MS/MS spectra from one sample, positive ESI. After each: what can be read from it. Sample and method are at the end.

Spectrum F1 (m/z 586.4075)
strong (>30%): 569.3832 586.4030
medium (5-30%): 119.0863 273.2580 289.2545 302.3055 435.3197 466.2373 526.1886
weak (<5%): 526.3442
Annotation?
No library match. Formula: undetermined. Precursor loses NH3 to 569.3832. Low-mass fragments fit 119.0863 C9H11+. Retention time: 3.2 min.

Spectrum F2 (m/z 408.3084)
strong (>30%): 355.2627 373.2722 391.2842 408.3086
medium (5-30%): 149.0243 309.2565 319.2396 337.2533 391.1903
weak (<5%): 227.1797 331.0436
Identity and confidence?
[M+NH4]+ of C24H38O4; probably 12-Ketolithocholic acid, CC(CCC(=O)O)C1CCC2C3CCC4CC(O)CCC4(C)C3CC(=O)C12C or a near isomer. Class: Steroids and steroid derivatives. Retention time: 0.5 min.
Candidates for C24H38O4 [M+NH4]+, with the chance of each: 12-Ketolithocholic acid, CC(CCC(=O)O)C1CCC2C3CCC4CC(O)CCC4(C)C3CC(=O)C12C 42%; 3a,7k-chenodeoxy-cholic-acid, CC(CCC(=O)O)C1CCC2C3C(=O)CC4CC(O)CCC4(C)C3CCC12C 12%; 7beta-Hydroxy-12-oxo-5beta-cholan-24-oic Acid, CC(CCC(=O)O)C1CCC2C3C(O)CC4CCCCC4(C)C3CC(=O)C12C 11%; 3beta-Hydroxy-11-oxo-5beta-cholan-24-oic Acid, CC(CCC(=O)O)C1CCC2C3CCC4CC(O)CCC4(C)C3C(=O)CC12C 7%; CC(CC(O)C(=O)O)C1CCC2C3CCC4CCCCC4(C)C3CC(=O)C12C 5%; not listed 23%
Peak assignments: 408.3086 C24H42NO4+ precursor; 391.2842 C24H39O4+ (loss of NH3); 373.2722 C24H37O3+ (loss of H2O + NH3); 355.2627 C24H35O2+ (loss of 2 H2O + NH3); 337.2533 C24H33O+ (loss of H9NO3); 309.2565 C23H33+ (loss of CH9NO4); 149.0243 C8H5O3+

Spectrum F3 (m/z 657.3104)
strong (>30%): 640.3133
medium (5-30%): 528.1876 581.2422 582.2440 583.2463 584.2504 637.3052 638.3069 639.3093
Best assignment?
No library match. Formula: undetermined. Precursor loses HF to 637.3052. Retention time: 2.6 min.

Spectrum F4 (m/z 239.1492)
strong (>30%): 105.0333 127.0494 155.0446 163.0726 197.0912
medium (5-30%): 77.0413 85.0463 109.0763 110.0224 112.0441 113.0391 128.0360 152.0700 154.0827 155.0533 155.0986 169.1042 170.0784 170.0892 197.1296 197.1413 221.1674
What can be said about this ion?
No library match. Formula: undetermined. Low-mass fragments fit 109.0763 C6H9N2+. Retention time: 5.6 min.

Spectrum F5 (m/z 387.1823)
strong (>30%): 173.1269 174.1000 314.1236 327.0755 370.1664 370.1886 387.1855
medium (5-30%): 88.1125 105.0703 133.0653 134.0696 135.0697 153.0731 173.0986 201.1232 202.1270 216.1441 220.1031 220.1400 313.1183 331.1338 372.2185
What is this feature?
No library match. Formula: undetermined. Low-mass fragments fit 105.0703 C8H9+, 88.1125 C5H14N+. Retention time: 1.0 min.

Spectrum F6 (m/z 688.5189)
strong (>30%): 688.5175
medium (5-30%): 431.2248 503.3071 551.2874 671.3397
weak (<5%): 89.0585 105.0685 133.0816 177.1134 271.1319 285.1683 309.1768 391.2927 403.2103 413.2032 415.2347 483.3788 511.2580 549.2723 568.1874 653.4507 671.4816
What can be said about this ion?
Best ion formula, uncertain: C34H74NO12+. This spectrum alone may not be enough to confirm it. Retention time: 3.5 min.

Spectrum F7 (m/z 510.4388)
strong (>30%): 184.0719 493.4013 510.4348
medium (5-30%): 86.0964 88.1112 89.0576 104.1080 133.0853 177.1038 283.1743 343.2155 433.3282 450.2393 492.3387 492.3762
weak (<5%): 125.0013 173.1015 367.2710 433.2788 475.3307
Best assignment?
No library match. Formula: undetermined. Low-mass fragments fit 104.1080 C5H14NO+, 88.1112 C5H14N+, 86.0964 C5H12N+. Retention time: 3.0 min.

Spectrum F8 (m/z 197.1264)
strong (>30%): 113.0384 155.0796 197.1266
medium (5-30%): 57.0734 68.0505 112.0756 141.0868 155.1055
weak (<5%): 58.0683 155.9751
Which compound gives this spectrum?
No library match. Formula: undetermined. Precursor loses C3H6 to 155.0796. Retention time: 3.6 min.

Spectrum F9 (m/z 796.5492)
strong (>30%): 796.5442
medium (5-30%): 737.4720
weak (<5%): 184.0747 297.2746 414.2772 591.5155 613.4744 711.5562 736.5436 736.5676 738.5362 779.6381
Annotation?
Likely the lipid PC 34:2;O (C42H80NO9P, [M+Na]+). Retention time: 5.5 min.
Peak assignments: 796.5442 C42H80NNaO9P+ precursor; 738.5362 C40H78NNaO7P+ (loss of C2H2O2); 737.4720 C39H71NaO9P+ (loss of C3H9N)

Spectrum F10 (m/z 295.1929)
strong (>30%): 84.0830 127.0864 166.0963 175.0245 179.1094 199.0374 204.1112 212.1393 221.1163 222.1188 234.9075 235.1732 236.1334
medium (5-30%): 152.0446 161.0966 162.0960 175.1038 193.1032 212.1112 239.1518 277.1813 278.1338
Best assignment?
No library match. Formula: undetermined. Precursor loses C2H4O2 to 235.1732. Retention time: 2.8 min.

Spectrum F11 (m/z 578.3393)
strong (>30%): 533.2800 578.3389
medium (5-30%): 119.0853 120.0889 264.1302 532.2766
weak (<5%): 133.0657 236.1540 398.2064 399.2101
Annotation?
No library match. Formula: undetermined. Precursor loses C2H7N to 533.2800. Low-mass fragments fit 119.0853 C9H11+. Retention time: 3.0 min.

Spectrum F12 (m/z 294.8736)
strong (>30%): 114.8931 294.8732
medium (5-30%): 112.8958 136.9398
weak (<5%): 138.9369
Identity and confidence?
Reads as inorganic or metal-containing ion. Retention time: 0.4 min.

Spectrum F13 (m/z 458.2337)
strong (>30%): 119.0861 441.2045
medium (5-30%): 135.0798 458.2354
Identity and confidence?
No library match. Ranked ion formulas (unconfirmed): C21H36N3O6S+ (score 0.09, explains 69%). Low-mass fragments fit 119.0861 C9H11+. Retention time: 0.6 min.

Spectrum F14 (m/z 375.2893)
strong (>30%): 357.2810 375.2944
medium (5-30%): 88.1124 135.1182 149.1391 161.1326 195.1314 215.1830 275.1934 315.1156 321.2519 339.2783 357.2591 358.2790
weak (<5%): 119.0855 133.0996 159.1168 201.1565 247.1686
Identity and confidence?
Ion C24H39O3+, likely [M+H]+ of C24H38O3; structure open. Retention time: 0.6 min.
Peak assignments: 357.2810 C24H37O2+ (loss of H2O); 247.1686 C16H23O2+; 161.1326 C12H17+; 159.1168 C12H15+; 119.0855 C9H11+

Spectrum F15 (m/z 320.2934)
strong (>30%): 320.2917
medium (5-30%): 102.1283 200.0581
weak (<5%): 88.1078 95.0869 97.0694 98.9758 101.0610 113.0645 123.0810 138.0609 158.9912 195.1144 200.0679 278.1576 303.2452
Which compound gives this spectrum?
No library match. Formula: undetermined. Low-mass fragments fit 123.0810 C8H11O+, 102.1283 C6H16N+. Retention time: 3.7 min.

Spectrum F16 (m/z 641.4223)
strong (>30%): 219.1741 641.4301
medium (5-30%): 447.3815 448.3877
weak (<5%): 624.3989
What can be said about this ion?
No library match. Formula: undetermined. Retention time: 3.4 min.

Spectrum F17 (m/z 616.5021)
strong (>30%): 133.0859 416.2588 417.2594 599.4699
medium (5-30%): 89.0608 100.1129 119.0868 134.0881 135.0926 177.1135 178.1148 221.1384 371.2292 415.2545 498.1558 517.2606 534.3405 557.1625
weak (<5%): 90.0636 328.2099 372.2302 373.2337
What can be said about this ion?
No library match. Formula: undetermined. Low-mass fragments fit 100.1129 C6H14N+, 89.0608 C4H9O2+. Retention time: 1.9 min.

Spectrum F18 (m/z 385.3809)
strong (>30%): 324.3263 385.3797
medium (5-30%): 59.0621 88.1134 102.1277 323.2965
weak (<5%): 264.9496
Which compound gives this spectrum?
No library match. Ranked ion formulas (unconfirmed): C23H49N2O2+ (score 0.08, explains 47%). Low-mass fragments fit 102.1277 C6H16N+. Retention time: 3.0 min.

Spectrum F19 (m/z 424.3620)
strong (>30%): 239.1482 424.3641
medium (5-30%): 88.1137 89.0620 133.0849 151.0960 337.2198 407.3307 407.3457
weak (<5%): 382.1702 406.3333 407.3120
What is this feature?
Best ion formula, uncertain: C22H50NO6+. This spectrum alone may not be enough to confirm it. Retention time: 3.8 min.
Candidates for C22H46O6 [M+NH4]+, with the chance of each: Laureth-5, CCCCCCCCCCCCOCCOCCOCCOCCOCCO 46%; not listed 54%
Peak assignments: 424.3641 C22H50NO6+ precursor; 239.1482 C10H23O6+; 151.0960 C6H15O4+

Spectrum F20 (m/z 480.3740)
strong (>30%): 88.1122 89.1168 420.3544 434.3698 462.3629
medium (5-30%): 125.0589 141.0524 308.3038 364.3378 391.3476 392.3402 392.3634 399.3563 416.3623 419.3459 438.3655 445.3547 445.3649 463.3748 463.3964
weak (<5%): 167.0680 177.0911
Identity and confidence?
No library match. Formula: undetermined. Precursor loses H2O to 462.3629, C2H2O to 438.3655, CH2O2 to 434.3698, C2H4O2 to 420.3544. Low-mass fragments fit 88.1122 C5H14N+. Retention time: 5.4 min.

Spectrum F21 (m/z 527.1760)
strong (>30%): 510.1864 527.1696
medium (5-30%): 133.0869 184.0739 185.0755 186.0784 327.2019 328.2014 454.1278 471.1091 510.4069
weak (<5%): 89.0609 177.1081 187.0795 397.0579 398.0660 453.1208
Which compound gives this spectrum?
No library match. Formula: undetermined. Low-mass fragments fit 133.0869 C6H13O3+, 89.0609 C4H9O2+. Retention time: 2.1 min.

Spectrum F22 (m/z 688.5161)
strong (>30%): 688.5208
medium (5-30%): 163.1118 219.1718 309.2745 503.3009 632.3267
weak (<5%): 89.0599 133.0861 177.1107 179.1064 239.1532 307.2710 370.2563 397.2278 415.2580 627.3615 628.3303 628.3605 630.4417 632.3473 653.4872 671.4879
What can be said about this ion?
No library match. Formula: undetermined. Precursor loses NH3 to 671.4879. Low-mass fragments fit 89.0599 C4H9O2+. Retention time: 5.3 min.

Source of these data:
Source: Rattus norvegicus
Treatment: untrained control
Strain: low capacity runner (LCR)
Time: 4 week of age
Sex: Male
Method: RP LC-QTOF
Material: plasma
Dataset: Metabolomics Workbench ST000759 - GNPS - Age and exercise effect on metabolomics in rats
